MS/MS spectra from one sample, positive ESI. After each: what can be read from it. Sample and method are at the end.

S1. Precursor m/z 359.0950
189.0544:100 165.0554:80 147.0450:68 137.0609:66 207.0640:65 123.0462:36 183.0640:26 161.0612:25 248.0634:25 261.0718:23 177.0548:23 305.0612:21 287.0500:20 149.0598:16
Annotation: Ion formula probably C15H19O10+. RT = 2.0 min

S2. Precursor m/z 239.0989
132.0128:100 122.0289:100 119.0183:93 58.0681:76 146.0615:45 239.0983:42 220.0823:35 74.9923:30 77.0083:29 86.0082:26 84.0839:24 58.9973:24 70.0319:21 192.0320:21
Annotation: No formula scored well. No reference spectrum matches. RT = 1.3 min

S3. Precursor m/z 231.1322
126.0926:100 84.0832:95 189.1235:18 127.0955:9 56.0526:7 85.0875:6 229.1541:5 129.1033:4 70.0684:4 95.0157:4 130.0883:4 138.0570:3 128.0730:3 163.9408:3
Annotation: Neutral losses: C2H2O to 189.1235. No formula scored well. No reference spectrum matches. RT = 1.7 min

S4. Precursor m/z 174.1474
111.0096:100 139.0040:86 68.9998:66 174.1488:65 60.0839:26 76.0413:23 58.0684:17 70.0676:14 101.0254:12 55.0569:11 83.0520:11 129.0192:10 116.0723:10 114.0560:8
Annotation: Ion formula probably C9H20NO2+. Some main peaks are unassigned, so the spectrum may be mixed. RT = 1.4 min

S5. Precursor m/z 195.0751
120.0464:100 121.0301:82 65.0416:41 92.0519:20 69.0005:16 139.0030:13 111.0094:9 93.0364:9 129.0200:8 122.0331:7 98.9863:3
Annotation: Ion formula probably C9H11N2O3+. This spectrum alone may not be enough to confirm it. Some main peaks are unassigned, so the spectrum may be mixed. RT = 2.2 min

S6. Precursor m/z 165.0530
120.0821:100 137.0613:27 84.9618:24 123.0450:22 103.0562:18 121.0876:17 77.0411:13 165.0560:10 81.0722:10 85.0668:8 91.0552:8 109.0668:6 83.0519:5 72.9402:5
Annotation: Neutral losses: CO to 137.0613, C2H2O to 123.0450. No formula scored well. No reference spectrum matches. RT = 1.9 min

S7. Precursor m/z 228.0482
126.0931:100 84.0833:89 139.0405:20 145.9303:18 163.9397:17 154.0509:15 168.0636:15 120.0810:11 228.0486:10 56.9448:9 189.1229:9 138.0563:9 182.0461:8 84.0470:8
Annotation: Ion formula probably C9H10NO6+. This spectrum alone may not be enough to confirm it. Some main peaks are unassigned, so the spectrum may be mixed. RT = 1.8 min

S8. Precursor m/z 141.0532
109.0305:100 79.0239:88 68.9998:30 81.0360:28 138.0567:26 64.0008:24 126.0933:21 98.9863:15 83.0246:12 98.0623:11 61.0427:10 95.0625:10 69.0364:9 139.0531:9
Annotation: Ion C7H9O3+, likely [M+H]+ of C7H8O3; structure open. Some main peaks are unassigned, so the spectrum may be mixed. RT = 1.3 min

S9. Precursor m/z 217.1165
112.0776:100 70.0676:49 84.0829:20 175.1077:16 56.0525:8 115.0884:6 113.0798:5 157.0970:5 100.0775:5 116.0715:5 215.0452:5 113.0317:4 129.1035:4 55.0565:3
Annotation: Ion formula probably C9H17N2O4+. This spectrum alone may not be enough to confirm it. Some main peaks are unassigned, so the spectrum may be mixed. RT = 1.5 min

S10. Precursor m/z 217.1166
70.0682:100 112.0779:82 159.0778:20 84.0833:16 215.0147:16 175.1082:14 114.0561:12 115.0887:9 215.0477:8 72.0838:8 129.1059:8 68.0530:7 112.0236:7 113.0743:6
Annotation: Ion formula probably C9H17N2O4+. This spectrum alone may not be enough to confirm it. Some main peaks are unassigned, so the spectrum may be mixed. RT = 1.2 min

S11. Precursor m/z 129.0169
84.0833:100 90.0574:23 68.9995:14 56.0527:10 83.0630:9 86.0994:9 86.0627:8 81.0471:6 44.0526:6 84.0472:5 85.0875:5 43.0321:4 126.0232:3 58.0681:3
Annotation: Ion formula probably C5H5O4+. This spectrum alone may not be enough to confirm it. Some main peaks are unassigned, so the spectrum may be mixed. RT = 0.9 min

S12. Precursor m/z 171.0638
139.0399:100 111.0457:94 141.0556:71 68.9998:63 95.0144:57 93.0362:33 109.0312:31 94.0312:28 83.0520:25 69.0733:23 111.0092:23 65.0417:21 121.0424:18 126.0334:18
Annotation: Ion formula C8H11O4+; adduct and structure open. RT = 1.7 min

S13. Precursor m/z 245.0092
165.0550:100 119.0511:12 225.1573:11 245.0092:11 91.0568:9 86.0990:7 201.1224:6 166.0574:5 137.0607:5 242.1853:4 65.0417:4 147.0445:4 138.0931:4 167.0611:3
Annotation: Ion C9H9O6S+, likely [M+H]+ of C9H8O6S; structure open. Estimated probability 0.81. RT = 2.7 min.
Peaks:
165.0550: C9H9O3+ (SO3 lost)
137.0607: C8H9O2+

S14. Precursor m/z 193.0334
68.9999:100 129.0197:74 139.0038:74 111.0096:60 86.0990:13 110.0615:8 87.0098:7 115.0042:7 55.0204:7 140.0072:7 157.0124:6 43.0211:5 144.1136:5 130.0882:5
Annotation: Ion formula probably C6H9O7+. This ion alone may not settle the call. Some main peaks are unassigned, so the spectrum may be mixed. RT = 1.0 min

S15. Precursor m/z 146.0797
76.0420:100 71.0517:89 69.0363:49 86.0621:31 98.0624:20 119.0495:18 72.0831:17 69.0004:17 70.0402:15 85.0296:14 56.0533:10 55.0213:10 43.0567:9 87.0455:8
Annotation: Ion formula C6H12NO3+; adduct and structure open. Some main peaks are unassigned, so the spectrum may be mixed. RT = 1.5 min

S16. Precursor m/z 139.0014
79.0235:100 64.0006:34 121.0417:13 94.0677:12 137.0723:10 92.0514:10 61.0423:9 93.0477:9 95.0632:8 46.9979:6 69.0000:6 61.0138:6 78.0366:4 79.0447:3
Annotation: Ion formula C6H3O4+; adduct and structure open. Possibly formed in the source. Some main peaks are unassigned, so the spectrum may be mixed. RT = 1.0 min

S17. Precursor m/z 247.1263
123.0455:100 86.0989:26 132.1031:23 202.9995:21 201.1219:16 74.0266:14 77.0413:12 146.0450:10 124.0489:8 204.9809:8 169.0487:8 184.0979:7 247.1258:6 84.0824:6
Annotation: Fragments with one fitting formula: 132.1031 C6H14NO2+. No formula scored well. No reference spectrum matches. RT = 2.5 min

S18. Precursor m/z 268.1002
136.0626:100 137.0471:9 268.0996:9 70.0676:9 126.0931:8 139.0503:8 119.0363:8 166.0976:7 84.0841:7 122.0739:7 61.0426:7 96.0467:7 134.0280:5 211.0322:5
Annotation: Tentatively Adenosine, Nc1ncnc2c1ncn2C1OC(CO)C(O)C1O (C10H13N5O4, [M+H]+). A better scan would help confirm this. Estimated probability 0.58. RT = 1.1 min.
Candidates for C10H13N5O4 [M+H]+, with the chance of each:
Adenosine, Nc1ncnc2c1ncn2C1OC(CO)C(O)C1O: 58%
none of these: 42%
Peaks:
166.0976: C8H12N3O+
139.0503: C6H7N2O2+
137.0471: C5H5N4O+
136.0626: C5H6N5+
126.0931: C7H12NO+
119.0363: C5H3N4+

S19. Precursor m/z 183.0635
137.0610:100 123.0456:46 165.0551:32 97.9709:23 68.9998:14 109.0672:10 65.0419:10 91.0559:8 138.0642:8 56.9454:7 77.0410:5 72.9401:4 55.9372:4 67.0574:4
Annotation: Neutral losses: H2O to 165.0551, CH2O2 to 137.0610, C2H4O2 to 123.0456. Ranked ion formulas (unconfirmed): C9H11O4+, score 0.98. The first would be C9H10O4 as [M+H]+. Assuming C9H11O4+: peaks explained: 165.0551 C9H9O3+, 137.0610 C8H9O2+, 123.0456 C7H7O2+. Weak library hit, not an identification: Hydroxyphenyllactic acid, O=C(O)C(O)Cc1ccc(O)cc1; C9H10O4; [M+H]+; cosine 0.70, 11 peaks. RT = 2.0 min

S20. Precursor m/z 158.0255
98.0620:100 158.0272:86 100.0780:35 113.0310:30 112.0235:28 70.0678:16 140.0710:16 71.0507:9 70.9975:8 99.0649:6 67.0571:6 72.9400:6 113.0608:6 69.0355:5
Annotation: Ion formula probably C6H8NO2S+. This spectrum alone may not be enough to confirm it. Some main peaks are unassigned, so the spectrum may be mixed. RT = 1.8 min

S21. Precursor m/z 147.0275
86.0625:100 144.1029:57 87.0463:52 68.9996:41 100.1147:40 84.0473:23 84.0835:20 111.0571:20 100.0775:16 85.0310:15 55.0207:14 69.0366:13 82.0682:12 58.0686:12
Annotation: Ion formula probably C5H7O5+. Some main peaks are unassigned, so the spectrum may be mixed. RT = 1.0 min

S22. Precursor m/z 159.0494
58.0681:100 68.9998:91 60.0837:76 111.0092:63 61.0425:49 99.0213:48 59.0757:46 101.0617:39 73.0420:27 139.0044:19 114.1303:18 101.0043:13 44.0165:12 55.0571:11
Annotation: Ion formula probably C4H7N4O3+. Some main peaks are unassigned, so the spectrum may be mixed. RT = 1.1 min

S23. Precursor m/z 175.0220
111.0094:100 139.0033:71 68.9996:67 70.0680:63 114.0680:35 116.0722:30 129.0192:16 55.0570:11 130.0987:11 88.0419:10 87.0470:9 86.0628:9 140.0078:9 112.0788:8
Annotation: Ion C6H7O6+, likely [M+H]+ of C6H6O6; structure open. Some main peaks are unassigned, so the spectrum may be mixed. RT = 1.0 min

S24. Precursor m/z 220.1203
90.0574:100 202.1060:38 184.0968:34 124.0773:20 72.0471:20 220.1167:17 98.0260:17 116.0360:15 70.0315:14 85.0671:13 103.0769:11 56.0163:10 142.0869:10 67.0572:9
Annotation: Fragments with one fitting formula: 103.0769 C5H11O2+. No formula scored well. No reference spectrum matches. RT = 2.6 min

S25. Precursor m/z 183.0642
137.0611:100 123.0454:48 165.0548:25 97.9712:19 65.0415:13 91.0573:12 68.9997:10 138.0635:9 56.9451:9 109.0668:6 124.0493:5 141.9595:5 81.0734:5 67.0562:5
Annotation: Neutral losses: H2O to 165.0548, CH2O2 to 137.0611, C2H4O2 to 123.0454. Ranked ion formulas (unconfirmed): C9H11O4+, score 0.97. The first would be C9H10O4 as [M+H]+. Assuming C9H11O4+: fragment formulas: 165.0548 C9H9O3+, 137.0611 C8H9O2+, 123.0454 C7H7O2+. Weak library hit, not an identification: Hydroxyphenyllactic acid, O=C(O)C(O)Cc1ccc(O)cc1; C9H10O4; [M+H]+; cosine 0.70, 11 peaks. RT = 2.5 min

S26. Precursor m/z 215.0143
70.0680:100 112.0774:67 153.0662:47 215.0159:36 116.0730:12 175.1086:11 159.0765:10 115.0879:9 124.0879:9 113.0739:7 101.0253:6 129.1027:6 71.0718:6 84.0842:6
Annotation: Ion formula probably C6H8NaO7+. This spectrum alone may not be enough to confirm it. Some main peaks are unassigned, so the spectrum may be mixed. RT = 1.1 min

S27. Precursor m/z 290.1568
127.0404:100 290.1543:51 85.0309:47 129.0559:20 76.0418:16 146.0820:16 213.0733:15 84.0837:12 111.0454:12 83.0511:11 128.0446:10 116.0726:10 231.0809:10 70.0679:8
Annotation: No formula scored well. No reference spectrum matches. RT = 1.8 min

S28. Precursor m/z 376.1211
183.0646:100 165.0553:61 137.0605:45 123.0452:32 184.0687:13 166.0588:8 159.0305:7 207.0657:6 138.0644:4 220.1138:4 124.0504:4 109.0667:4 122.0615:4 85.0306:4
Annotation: Ion C15H22NO10+, likely [M+NH4]+ of C15H18O10; structure open. Estimated probability 0.96. RT = 2.1 min.
Candidates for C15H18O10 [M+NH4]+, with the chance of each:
O=C(O)CCc1cc(O)cc(OC2OC(C(=O)O)C(O)C(O)C2O)c1: 8%
O=C(CCc1cc(O)cc(O)c1)OC1OC(C(=O)O)C(O)C(O)C1O (in silico): 3%
none of these: 89%
Peaks:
207.0657: C11H11O4+
165.0553: C9H9O3+
159.0305: C6H7O5+
137.0605: C8H9O2+
123.0452: C7H7O2+

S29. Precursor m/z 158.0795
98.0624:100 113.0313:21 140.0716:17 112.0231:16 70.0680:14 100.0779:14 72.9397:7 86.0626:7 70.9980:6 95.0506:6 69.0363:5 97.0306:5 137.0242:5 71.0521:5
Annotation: Ion formula C7H12NO3+; adduct and structure open. Some main peaks are unassigned, so the spectrum may be mixed. RT = 1.8 min

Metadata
Source: Mus musculus
Acquired on: impact II
Method: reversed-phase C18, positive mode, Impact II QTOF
Study: Analysis of dietary 13C6 isotope tracing through untargeted metabolomics - Reversephasepositive part
MassIVE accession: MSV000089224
